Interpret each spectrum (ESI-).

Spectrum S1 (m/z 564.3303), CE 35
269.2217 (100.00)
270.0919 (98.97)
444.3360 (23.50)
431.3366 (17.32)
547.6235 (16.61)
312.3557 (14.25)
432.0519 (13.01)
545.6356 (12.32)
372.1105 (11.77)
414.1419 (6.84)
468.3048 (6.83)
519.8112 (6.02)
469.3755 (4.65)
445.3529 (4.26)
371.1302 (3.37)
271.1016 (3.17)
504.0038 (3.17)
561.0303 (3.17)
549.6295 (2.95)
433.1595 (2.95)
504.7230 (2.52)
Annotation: Composition C27H51NO9P-; not identified further. A better scan would help confirm this. The spectrum may be mixed. It comes off at 84.5 min.

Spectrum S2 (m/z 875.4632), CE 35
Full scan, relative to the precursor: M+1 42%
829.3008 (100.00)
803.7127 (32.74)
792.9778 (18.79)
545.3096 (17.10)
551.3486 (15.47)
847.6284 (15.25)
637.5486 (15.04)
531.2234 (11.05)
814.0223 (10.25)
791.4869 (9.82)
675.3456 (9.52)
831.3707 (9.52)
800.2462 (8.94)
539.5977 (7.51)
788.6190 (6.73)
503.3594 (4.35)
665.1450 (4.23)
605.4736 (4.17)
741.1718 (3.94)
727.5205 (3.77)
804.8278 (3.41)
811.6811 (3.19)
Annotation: Composition C43H71O18-; not identified further. A better scan would help confirm this. Some main peaks are unassigned, so the spectrum may be mixed. It comes off at 85.1 min.

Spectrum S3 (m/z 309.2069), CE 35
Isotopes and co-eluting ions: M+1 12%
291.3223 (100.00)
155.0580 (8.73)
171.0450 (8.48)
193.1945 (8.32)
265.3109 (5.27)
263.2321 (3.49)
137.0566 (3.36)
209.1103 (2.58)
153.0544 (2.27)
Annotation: Tentative composition C18H29O4-. A better scan would help confirm this. Some main peaks are unassigned, so the spectrum may be mixed. It comes off at 83.9 min.

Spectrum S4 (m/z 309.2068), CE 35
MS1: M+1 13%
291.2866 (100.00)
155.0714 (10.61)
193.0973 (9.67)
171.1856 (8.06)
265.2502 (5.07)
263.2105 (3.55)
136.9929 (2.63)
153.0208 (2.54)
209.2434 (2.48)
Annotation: Tentative composition C18H29O4-. A better scan would help confirm this. Some main peaks are unassigned, so the spectrum may be mixed. It comes off at 83.9 min.

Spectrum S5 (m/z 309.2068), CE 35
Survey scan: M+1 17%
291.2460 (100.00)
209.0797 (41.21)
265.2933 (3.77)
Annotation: Tentative composition C18H29O4-. Some main peaks are unassigned, so the spectrum may be mixed. It comes off at 84.5 min.

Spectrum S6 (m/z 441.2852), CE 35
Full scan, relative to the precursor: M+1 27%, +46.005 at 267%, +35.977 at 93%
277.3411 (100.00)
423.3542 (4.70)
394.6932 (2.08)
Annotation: Tentative composition C24H41O7-. Some main peaks are unassigned, so the spectrum may be mixed. It comes off at 83.9 min.

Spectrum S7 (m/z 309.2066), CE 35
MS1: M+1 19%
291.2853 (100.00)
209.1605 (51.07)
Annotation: Tentative composition C18H29O4-. Some main peaks are unassigned, so the spectrum may be mixed. It comes off at 84.6 min.

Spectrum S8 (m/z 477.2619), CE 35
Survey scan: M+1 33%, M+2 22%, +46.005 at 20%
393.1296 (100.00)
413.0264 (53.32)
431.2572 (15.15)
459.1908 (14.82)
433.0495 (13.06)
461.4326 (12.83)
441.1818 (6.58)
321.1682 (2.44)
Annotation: Tentative composition C24H42ClO7-. Another ion of the same compound would help confirm this. Some main peaks are unassigned, so the spectrum may be mixed. It comes off at 83.9 min.

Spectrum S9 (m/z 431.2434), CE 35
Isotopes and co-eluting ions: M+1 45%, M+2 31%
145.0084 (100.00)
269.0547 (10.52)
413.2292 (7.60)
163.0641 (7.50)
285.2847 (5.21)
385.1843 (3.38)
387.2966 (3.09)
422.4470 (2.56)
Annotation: Tentative composition C25H35O6-. A better scan would help confirm this. Some main peaks are unassigned, so the spectrum may be mixed. It comes off at 83.8 min.

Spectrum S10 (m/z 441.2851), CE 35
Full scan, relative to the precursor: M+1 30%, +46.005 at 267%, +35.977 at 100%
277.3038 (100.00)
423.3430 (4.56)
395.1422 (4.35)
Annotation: Tentative composition C24H41O7-. A better scan would help confirm this. Some main peaks are unassigned, so the spectrum may be mixed. It comes off at 84.0 min.

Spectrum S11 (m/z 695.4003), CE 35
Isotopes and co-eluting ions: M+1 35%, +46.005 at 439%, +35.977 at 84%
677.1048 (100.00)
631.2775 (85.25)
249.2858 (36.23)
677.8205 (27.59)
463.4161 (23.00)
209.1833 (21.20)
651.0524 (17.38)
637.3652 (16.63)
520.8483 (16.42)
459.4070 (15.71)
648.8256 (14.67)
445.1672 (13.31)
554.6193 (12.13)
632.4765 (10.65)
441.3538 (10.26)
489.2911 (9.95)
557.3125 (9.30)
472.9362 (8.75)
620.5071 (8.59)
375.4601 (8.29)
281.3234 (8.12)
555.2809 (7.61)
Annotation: Tentative composition C37H59O12-. Some main peaks are unassigned, so the spectrum may be mixed. It comes off at 84.0 min.

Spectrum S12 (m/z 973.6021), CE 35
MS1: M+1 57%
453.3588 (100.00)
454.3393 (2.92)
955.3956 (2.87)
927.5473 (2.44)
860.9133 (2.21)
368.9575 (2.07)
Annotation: A weak lead: PI 40:4, C49H87O13P, [M+CH3COO]-. It comes off at 84.3 min.
Peak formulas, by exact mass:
  m/z 453.3588 C27H49O5-

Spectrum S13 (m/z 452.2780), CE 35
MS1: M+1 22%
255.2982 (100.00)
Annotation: Tentative composition C21H43NO7P-. A better scan would help confirm this. It comes off at 84.2 min.

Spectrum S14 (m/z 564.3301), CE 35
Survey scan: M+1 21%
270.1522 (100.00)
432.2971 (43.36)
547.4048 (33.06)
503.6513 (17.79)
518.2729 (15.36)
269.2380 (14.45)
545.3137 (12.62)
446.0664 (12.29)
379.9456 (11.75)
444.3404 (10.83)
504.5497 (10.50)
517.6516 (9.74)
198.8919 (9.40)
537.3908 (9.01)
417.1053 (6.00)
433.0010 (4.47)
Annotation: Composition C27H51NO9P-; not identified further. A better scan would help confirm this. It comes off at 84.5 min.

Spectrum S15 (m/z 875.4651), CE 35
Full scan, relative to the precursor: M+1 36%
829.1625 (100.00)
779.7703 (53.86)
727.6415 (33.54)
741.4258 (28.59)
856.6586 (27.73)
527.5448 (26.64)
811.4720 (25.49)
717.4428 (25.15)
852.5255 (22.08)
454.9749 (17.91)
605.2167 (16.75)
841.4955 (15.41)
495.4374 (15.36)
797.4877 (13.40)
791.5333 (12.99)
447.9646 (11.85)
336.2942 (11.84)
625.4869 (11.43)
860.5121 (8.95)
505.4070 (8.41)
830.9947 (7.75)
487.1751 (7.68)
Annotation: Tentative composition C43H71O18-. Some main peaks are unassigned, so the spectrum may be mixed. It comes off at 85.0 min.

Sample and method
Listed for the study as a whole: Petroselinum crispum, blank sample
Mass spectrometer: LTQ-FT (Thermo Fisher Scientific)
Sample: treatment: cultivation shelf grown, 15N labeled; organism: Petroselinum crispum; tissue: shoot; cultivar: Paramount
Study: LC-MS analysis of parsley
